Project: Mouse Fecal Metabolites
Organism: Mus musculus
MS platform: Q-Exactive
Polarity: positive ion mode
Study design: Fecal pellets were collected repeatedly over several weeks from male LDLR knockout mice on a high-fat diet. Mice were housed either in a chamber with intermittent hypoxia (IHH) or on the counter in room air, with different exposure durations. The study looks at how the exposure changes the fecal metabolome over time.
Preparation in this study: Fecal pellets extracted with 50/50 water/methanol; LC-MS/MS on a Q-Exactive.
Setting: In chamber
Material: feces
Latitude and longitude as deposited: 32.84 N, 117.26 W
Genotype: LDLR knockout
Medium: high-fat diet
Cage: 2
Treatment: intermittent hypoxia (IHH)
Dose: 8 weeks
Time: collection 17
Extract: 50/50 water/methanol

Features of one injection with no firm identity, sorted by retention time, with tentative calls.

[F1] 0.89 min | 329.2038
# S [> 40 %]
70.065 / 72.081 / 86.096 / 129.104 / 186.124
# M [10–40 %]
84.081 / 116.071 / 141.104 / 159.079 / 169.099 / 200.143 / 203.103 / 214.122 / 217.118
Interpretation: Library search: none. Formula: undetermined. By mass alone: 116.071 C5H10NO2+, 86.096 C5H12N+, 84.081 C5H10N+, 72.081 C4H10N+, 70.065 C4H8N+. Often a marker: 86.096 (leucine or isoleucine immonium), 84.081 (lysine or pipecolate immonium), 70.065 (proline immonium); isomers are possible.

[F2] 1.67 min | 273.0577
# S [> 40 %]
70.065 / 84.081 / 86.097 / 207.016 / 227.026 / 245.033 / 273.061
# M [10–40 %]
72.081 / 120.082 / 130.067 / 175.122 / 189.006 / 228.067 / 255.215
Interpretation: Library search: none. Formula: undetermined. By mass alone: 72.081 C4H10N+, 70.065 C4H8N+. Often a marker: 70.065 (proline immonium); isomers are possible.

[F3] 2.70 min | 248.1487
# S [> 40 %]
124.089 / 167.107 [C10H15O2+]
# M [10–40 %]
84.082 / 93.071 [C7H9+] / 119.087 [C9H11+] / 125.091 / 175.150 / 177.093 / 195.104 / 203.146 / 213.115 / 231.142
# W [≤ 10 %]
131.087 / 185.135
Interpretation: The ion is C11H22NO5+. This scan alone may not settle the call.

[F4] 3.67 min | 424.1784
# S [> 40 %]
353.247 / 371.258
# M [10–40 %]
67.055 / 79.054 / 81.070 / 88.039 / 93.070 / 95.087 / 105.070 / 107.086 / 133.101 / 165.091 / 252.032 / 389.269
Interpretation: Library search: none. Formula: undetermined. By mass alone: 133.101 C10H13+, 107.086 C8H11+, 105.070 C8H9+, 95.087 C7H11+, 93.070 C7H9+, 88.039 C3H6NO2+, 81.070 C6H9+, 79.054 C6H7+, 67.055 C5H7+.

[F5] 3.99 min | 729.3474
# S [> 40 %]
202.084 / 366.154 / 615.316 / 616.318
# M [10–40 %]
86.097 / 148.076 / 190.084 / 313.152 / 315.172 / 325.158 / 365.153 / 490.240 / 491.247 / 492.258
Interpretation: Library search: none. Formula: undetermined. By mass alone: 86.097 C5H12N+. Often a marker: 86.097 (leucine or isoleucine immonium); isomers are possible.
